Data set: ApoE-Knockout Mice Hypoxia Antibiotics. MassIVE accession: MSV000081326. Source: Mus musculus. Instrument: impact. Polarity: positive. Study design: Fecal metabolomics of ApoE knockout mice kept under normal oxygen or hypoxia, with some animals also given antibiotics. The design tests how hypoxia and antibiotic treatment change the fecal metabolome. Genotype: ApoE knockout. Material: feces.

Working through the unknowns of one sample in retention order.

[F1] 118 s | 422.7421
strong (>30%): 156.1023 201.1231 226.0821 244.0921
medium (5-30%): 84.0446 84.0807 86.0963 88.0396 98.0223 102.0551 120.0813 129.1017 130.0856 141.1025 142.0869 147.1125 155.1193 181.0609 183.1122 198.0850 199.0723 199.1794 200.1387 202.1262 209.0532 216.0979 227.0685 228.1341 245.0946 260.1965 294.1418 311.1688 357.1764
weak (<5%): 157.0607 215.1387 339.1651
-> Fragments with one fitting formula: 156.1023 C8H14NO2+, 147.1125 C6H15N2O2+, 141.1025 C7H13N2O+, 102.0551 C4H8NO2+, 88.0396 C3H6NO2+, 86.0963 C5H12N+, 84.0807 C5H10N+, 84.0446 C4H6NO+.

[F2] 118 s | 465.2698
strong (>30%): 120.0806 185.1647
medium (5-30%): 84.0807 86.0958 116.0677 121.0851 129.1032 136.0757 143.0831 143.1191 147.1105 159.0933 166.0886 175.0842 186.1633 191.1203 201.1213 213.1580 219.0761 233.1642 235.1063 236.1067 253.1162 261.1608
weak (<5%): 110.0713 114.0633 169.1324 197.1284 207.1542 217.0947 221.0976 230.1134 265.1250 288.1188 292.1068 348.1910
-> Ion C23H37N4O6+, likely [M+H]+ of C23H36N4O6; structure open. Class: Polypeptides. Estimated probability 0.88.
Peak assignments: 348.1910 C18H26N3O4+; 288.1188 C11H18N3O6+; 236.1067 C16H14NO+; 233.1642 C14H21N2O+; 230.1134 C9H16N3O4+; 219.0761 C11H11N2O3+; 197.1284 C10H17N2O2+; 185.1647 C10H21N2O+; 169.1324 C9H17N2O+; 136.0757 C8H10NO+; 120.0806 C8H10N+; 110.0713 C5H8N3+; 86.0958 C5H12N+; 84.0807 C5H10N+

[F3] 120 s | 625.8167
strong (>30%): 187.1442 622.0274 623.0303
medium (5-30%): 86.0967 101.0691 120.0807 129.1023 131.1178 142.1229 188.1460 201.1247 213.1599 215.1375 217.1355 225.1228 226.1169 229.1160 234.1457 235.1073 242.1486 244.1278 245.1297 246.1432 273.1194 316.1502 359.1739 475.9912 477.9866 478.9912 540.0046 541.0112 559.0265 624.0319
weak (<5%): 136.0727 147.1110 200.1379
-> Fragments with one fitting formula: 142.1229 C8H16NO+, 131.1178 C6H15N2O+, 129.1023 C6H13N2O+, 120.0807 C8H10N+, 86.0967 C5H12N+.
